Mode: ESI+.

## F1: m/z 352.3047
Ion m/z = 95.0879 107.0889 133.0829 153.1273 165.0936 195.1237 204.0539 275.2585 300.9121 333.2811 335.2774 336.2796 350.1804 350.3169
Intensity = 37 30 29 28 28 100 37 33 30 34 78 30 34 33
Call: Composition C18H42NO5+; not identified further. A better scan would help confirm this. Some main peaks are unassigned, so the spectrum may be mixed. Elutes at 6.1 min.

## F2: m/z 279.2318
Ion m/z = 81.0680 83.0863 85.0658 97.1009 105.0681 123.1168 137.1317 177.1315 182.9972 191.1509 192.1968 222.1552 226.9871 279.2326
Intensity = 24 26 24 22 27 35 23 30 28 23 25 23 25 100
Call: Composition C18H31O2+; not identified further. Some main peaks are unassigned, so the spectrum may be mixed. Elutes at 6.1 min.

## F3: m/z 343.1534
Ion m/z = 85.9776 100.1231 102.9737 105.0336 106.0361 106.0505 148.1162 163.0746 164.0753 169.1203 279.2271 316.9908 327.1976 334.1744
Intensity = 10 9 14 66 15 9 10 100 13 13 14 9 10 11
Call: Tentatively Di(propylene glycol) dibenzoate, CC(COCC(C)OC(=O)c1ccccc1)OC(=O)c1ccccc1 or a related isomer (C20H22O5, [M+H]+). (p = 0.60). Elutes at 6.1 min.
Possible structures for C20H22O5 [M+H]+ (probability): 40% Di(propylene glycol) dibenzoate, CC(COCC(C)OC(=O)c1ccccc1)OC(=O)c1ccccc1; 22% 2-(2-benzoyloxypropoxy)propyl benzoate, CC(COC(=O)c1ccccc1)OCC(C)OC(=O)c1ccccc1; 10% 3-(3-benzoyloxypropoxy)propyl benzoate, O=C(OCCCOCCCOC(=O)c1ccccc1)c1ccccc1; 3% 3-(2-benzoyloxypropoxy)propyl benzoate, CC(COCCCOC(=O)c1ccccc1)OC(=O)c1ccccc1; 25% none of these
Assigned peaks: m/z 163.0746 C10H11O2+; m/z 105.0336 C7H5O+

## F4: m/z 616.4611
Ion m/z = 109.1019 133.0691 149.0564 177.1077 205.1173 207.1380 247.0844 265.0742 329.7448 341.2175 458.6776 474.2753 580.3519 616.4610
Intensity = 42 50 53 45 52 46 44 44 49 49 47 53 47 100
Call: Tentative composition C30H66NO11+. This ion alone may not settle the call. Some main peaks are unassigned, so the spectrum may be mixed. Elutes at 6.1 min.

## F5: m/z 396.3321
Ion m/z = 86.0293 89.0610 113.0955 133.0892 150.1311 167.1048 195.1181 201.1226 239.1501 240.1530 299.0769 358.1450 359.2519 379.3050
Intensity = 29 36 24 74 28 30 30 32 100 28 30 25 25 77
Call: Precursor loses NH3 to 379.3050. Low-mass fragments fit 89.0610 C4H9O2+. Elutes at 6.1 min.

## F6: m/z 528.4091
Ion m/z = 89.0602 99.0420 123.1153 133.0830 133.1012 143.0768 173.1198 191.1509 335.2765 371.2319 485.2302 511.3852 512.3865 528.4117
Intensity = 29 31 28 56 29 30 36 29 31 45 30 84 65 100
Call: Precursor loses NH3 to 511.3852. Low-mass fragments fit 133.1012 C10H13+, 89.0602 C4H9O2+. Elutes at 6.1 min.

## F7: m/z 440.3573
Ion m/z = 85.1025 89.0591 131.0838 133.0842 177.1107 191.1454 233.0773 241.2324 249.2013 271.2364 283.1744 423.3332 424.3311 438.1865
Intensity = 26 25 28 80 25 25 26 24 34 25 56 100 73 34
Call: Tentative composition C22H50NO7+. Some main peaks are unassigned, so the spectrum may be mixed. Elutes at 6.1 min.

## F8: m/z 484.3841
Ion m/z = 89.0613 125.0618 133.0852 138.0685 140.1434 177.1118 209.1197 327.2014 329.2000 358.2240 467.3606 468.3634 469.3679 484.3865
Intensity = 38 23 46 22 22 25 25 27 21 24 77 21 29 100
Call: Tentative composition C24H54NO8+. Elutes at 6.1 min.

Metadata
Sample origin: Homo sapiens
Acquired on: maXis
Time: week 9
Treatment: personal products resumed
Material: skin swab, Face
Clinical group: healthy
Method: C18 positive ESI, maXis Q-TOF
Study: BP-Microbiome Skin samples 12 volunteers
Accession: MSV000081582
